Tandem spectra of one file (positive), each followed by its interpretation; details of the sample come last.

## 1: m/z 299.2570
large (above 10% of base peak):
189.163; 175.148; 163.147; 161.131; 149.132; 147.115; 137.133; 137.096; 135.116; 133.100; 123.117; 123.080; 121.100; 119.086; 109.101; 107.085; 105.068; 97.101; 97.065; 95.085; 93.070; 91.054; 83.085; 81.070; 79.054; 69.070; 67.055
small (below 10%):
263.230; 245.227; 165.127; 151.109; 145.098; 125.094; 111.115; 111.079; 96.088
C18H35O3+; most likely C18H34O3 as [M+H]+. No structure assigned. (p = 0.78). It comes off at 404 s.
Annotated peaks: 245.227: C18H29+ (loss of 3 H2O); 163.147: C12H19+; 149.132: C11H17+; 147.115: C11H15+; 137.133: C10H17+; 137.096: C9H13O+; 135.116: C10H15+; 133.100: C10H13+; 123.117: C9H15+; 123.080: C8H11O+; 121.100: C9H13+; 119.086: C9H11+; 109.101: C8H13+; 107.085: C8H11+; 97.101: C7H13+; 97.065: C6H9O+; 95.085: C7H11+; 93.070: C7H9+; 91.054: C7H7+; 83.085: C6H11+; 81.070: C6H9+; 79.054: C6H7+; 69.070: C5H9+; 67.055: C5H7+
Candidates for C18H34O3 [M+H]+, with the chance of each: FA 18:1+1O, CCCCCCCCC1OC1CCCCCCCC(=O)O: 15%; 10-Oxooctadecanoic acid, CCCCCCCCC(=O)CCCCCCCCC(=O)O: 5%; 12-Oxooctadecanoic acid, CCCCCCC(=O)CCCCCCCCCCC(=O)O: 4%; none of these: 76%

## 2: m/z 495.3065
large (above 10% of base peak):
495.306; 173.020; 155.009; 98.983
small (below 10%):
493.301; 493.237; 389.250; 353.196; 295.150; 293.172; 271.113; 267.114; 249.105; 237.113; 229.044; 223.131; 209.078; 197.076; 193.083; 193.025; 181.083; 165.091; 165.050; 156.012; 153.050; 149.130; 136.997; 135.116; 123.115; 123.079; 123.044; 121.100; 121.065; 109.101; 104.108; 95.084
C24H48O8P+; most likely C24H47O8P as [M+H]+. No structure assigned. Class: Glycerophospholipids. (p = 0.95). It comes off at 424 s.
Annotated peaks: 173.020: C3H10O6P+; 155.009: C3H8O5P+; 123.044: C7H7O2+; 109.101: C8H13+; 98.983: H4O4P+

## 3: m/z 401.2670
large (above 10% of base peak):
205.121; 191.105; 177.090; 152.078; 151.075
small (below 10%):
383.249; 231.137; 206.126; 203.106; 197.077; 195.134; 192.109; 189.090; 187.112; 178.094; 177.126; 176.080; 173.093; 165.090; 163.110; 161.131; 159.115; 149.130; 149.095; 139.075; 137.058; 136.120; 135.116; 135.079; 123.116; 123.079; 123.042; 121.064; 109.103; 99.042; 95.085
Tentatively 11'-carboxy-gamma-tocotrienol, CC(=CCCC1(C)CCc2cc(O)c(C)c(C)c2O1)CCC=C(C)CCC(=O)O (C25H36O4, [M+H]+). Class: Prenol lipids. (p = 0.57). It comes off at 425 s.
Annotated peaks: 205.121: C13H17O2+; 191.105: C12H15O2+; 177.090: C11H13O2+; 165.090: C10H13O2+; 151.075: C9H11O2+; 123.079: C8H11O+
Candidates for C25H36O4 [M+H]+, with the chance of each: 11'-carboxy-gamma-tocotrienol, CC(=CCCC1(C)CCc2cc(O)c(C)c(C)c2O1)CCC=C(C)CCC(=O)O: 57%; none of these: 43%

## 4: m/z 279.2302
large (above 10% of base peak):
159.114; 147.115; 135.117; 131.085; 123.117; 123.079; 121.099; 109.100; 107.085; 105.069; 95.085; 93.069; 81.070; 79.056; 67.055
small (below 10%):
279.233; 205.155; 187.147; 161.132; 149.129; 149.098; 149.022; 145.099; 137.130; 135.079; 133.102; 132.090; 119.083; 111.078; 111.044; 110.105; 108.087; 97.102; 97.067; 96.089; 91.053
Probably FA 18:3, C18H30O2, as [M+H]+. (p = 0.81). It comes off at 460 s.
Annotated peaks: 279.233: precursor; 161.132: C12H17+; 147.115: C11H15+; 135.117: C10H15+; 133.102: C10H13+; 131.085: C10H11+; 123.117: C9H15+; 111.044: C6H7O2+; 109.100: C8H13+; 107.085: C8H11+; 105.069: C8H9+; 97.102: C7H13+; 95.085: C7H11+; 93.069: C7H9+; 91.053: C7H7+; 81.070: C6H9+; 67.055: C5H7+

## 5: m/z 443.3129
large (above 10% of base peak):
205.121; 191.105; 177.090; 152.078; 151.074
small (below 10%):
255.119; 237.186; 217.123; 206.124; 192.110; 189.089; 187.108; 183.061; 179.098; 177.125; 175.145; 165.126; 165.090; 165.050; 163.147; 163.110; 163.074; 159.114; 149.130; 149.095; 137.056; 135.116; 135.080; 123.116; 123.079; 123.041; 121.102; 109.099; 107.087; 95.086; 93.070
Tentatively CC(=CCCC1(C)CCc2c(C)c(O)cc(C)c2O1)CCC=C(C)CCCC(C)C(=O)O or a related isomer (C28H42O4, [M+H]+). Class: Prenol lipids. (p = 0.52). It comes off at 468 s.
Annotated peaks: 205.121: C13H17O2+; 191.105: C12H15O2+; 177.090: C11H13O2+; 165.090: C10H13O2+; 151.074: C9H11O2+; 123.079: C8H11O+; 95.086: C7H11+
Candidates for C28H42O4 [M+H]+, with the chance of each: CC(=CCCC1(C)CCc2c(C)c(O)cc(C)c2O1)CCC=C(C)CCCC(C)C(=O)O: 8%; COc1cc(C)c2c(c1)CCC(C)(CCC=C(C)CCC=C(C)CCCC(C)C(=O)O)O2: 8%; CC(=CCCC1(C)CCc2cc(O)c(C)c(C)c2O1)CCC=C(C)CCCC(C)C(=O)O (in silico): 7%; COC(=O)C(C)CCCC(C)=CCCC(C)=CCCC1(C)CCc2cc(O)cc(C)c2O1: 4%; none of these: 73%

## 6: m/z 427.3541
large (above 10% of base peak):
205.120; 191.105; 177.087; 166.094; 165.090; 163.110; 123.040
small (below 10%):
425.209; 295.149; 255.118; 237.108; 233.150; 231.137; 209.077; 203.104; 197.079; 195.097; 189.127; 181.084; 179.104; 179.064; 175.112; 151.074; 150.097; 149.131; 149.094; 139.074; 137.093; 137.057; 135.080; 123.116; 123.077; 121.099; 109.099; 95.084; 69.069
C29H47O2+; most likely C29H46O2 as [M+H]+. No structure assigned. A better scan would help confirm this. (p = 0.72). It comes off at 494 s.
Annotated peaks: 191.105: C12H15O2+; 189.127: C13H17O+; 175.112: C12H15O+; 165.090: C10H13O2+; 151.074: C9H11O2+; 149.131: C11H17+; 139.074: C8H11O2+; 135.080: C9H11O+; 123.116: C9H15+; 69.069: C5H9+
Candidates for C29H46O2 [M+H]+, with the chance of each: CC(C)=CCCC(C)=CCCC(C)CCCC1(C)CCc2c(C)c(O)c(C)c(C)c2O1: 10%; Cc1c(C)c2c(c(C)c1O)CCC(C)(CCCC(C)CC=CC(C)C=CCC(C)C)O2: 3%; none of these: 87%

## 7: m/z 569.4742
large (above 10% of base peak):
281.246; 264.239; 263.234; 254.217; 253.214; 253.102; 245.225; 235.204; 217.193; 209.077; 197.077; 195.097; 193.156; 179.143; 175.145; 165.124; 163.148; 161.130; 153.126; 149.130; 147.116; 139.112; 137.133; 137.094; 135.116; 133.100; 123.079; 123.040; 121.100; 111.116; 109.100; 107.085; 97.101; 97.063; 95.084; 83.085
Best ion formula, uncertain: C34H65O6+. Another ion of the same compound would help confirm this. (p = 0.52). It comes off at 497 s.
Annotated peaks: 281.246: C18H33O2+; 245.225: C18H29+; 235.204: C16H27O+; 217.193: C16H25+; 179.143: C12H19O+; 163.148: C12H19+; 147.116: C11H15+; 139.112: C9H15O+; 137.133: C10H17+; 135.116: C10H15+; 123.079: C8H11O+; 121.100: C9H13+; 111.116: C8H15+; 109.100: C8H13+; 107.085: C8H11+; 97.101: C7H13+; 95.084: C7H11+; 83.085: C6H11+

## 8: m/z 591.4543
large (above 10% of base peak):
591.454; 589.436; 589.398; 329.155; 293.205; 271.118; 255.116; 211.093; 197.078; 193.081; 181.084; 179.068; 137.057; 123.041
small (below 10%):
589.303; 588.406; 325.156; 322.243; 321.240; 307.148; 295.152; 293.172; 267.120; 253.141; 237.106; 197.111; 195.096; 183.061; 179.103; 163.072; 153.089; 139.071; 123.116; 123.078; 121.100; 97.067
Best ion formula, uncertain: C34H64NaO6+. A better scan would help confirm this. (p = 0.73). It comes off at 498 s.
Annotated peaks: 591.454: precursor; 293.172: C15H26NaO4+; 267.120: C12H20NaO5+; 253.141: C12H22NaO4+; 211.093: C9H16NaO4+; 197.078: C8H14NaO4+; 181.084: C8H14NaO3+; 179.103: C9H16NaO2+; 179.068: C8H12NaO3+; 163.072: C8H12NaO2+; 153.089: C7H14NaO2+; 137.057: C6H10NaO2+; 123.116: C9H15+; 123.078: C6H12NaO+; 123.041: C5H8NaO2+; 121.100: C9H13+
Candidates for C34H64O6 [M+Na]+, with the chance of each: 4,7-di(nonanoyloxy)heptyl nonanoate, CCCCCCCCC(=O)OCCCC(CCCOC(=O)CCCCCCCC)OC(=O)CCCCCCCC: 10%; none of these: 90%

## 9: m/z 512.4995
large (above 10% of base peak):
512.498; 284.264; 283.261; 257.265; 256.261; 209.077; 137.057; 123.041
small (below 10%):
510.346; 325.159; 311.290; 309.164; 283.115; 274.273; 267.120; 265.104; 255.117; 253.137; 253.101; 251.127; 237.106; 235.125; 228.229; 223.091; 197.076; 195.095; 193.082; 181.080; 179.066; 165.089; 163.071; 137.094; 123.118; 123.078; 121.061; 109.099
Tentative formulas, best first: C32H66NO3+ 0.12. It comes off at 545 s.

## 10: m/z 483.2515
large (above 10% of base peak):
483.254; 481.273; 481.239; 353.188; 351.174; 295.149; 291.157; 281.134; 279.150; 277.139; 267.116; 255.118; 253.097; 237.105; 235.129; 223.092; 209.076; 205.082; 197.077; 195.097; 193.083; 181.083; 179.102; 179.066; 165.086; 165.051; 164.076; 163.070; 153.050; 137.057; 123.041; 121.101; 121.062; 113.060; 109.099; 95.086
By mass alone: 121.101 C9H13+, 95.086 C7H11+. It comes off at 560 s.

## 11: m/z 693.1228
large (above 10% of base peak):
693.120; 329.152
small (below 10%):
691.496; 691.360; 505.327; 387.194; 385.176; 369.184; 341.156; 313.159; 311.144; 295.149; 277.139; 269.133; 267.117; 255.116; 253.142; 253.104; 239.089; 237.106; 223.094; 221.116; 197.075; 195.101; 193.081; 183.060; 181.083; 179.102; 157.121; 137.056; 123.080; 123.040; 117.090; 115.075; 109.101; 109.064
By mass alone: 109.101 C8H13+. It comes off at 575 s.

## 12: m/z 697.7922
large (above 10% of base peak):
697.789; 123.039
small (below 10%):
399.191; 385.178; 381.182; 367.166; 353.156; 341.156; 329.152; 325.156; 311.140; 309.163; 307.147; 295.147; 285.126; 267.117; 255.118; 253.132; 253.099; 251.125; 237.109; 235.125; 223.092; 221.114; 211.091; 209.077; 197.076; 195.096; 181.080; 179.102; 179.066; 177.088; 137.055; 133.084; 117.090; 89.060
By mass alone: 89.060 C4H9O2+. Possible markers: 89.060 (polyethylene glycol unit). It comes off at 585 s.

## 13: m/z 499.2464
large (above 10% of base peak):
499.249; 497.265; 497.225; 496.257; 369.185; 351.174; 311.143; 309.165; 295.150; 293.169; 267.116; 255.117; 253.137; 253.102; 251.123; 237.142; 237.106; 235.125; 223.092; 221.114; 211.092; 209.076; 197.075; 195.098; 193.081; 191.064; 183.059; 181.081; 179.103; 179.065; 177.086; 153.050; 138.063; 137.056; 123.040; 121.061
Tentative formulas, best first: C24H39N2O7S+ 0.10. It comes off at 622 s.

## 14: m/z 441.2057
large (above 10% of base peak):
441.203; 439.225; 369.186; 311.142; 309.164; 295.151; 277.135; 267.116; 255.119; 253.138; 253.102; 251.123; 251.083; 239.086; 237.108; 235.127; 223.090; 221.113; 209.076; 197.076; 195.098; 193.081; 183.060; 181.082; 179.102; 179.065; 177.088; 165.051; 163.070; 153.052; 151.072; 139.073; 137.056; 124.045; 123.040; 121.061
Best ion formula, uncertain: C20H34NaO9+. A better scan would help confirm this. Much of the strong signal is not assigned to this ion. It comes off at 633 s.

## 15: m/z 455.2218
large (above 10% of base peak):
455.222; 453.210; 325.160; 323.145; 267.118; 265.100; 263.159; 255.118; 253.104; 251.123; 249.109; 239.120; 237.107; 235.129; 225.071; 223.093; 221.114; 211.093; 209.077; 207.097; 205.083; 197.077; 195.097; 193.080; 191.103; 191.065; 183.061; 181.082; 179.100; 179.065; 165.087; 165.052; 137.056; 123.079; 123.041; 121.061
Best ion formula, uncertain: C21H36NaO9+. A better scan would help confirm this. (p = 0.65). It comes off at 644 s.
Annotated peaks: 455.222: precursor; 325.160: C15H26NaO6+; 323.145: C15H24NaO6+; 263.159: C14H24NaO3+; 253.104: C11H18NaO5+; 251.123: C12H20NaO4+; 249.109: C12H18NaO4+; 235.129: C12H20NaO3+; 223.093: C10H16NaO4+; 221.114: C11H18NaO3+; 211.093: C9H16NaO4+; 209.077: C9H14NaO4+; 205.083: C10H14NaO3+; 197.077: C8H14NaO4+; 191.103: C10H16NaO2+; 183.061: C7H12NaO4+; 181.082: C8H14NaO3+; 165.052: C7H10NaO3+; 137.056: C6H10NaO2+; 123.079: C6H12NaO+; 123.041: C5H8NaO2+

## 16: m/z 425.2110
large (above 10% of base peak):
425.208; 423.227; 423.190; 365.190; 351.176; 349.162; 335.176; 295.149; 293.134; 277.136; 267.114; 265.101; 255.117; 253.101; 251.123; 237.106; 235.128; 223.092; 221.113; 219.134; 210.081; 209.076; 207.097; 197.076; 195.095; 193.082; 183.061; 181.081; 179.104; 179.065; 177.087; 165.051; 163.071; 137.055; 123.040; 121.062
Mass differences fit C2H4O2 to 365.190. It comes off at 651 s.

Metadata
Sample origin: Mus musculus
Instrument: maXis
Preparation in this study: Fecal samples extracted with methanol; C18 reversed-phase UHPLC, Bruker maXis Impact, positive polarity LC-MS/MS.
Extract: methanol
Method: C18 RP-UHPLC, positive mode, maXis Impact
Material: feces
Dataset: SEED Mouse Fecal
Repository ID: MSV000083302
